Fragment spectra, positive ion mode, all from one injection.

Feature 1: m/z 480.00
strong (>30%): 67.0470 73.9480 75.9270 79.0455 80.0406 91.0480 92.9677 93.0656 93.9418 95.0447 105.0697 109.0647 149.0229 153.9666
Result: Likely inorganic or metal-containing ion. This scan alone may not settle the call. (p = 0.78). Eluted at 447 s.

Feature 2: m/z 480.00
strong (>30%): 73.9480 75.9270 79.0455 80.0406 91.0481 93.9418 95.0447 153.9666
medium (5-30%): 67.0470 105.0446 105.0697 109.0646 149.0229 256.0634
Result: Likely inorganic or metal-containing ion. This scan alone may not settle the call. (p = 0.78). Eluted at 446 s.

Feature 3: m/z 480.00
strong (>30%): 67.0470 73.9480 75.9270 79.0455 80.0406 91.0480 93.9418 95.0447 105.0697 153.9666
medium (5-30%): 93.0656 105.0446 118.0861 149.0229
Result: Likely inorganic or metal-containing ion. This scan alone may not settle the call. (p = 0.78). Eluted at 446 s.

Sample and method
Source given for the study: Water
Study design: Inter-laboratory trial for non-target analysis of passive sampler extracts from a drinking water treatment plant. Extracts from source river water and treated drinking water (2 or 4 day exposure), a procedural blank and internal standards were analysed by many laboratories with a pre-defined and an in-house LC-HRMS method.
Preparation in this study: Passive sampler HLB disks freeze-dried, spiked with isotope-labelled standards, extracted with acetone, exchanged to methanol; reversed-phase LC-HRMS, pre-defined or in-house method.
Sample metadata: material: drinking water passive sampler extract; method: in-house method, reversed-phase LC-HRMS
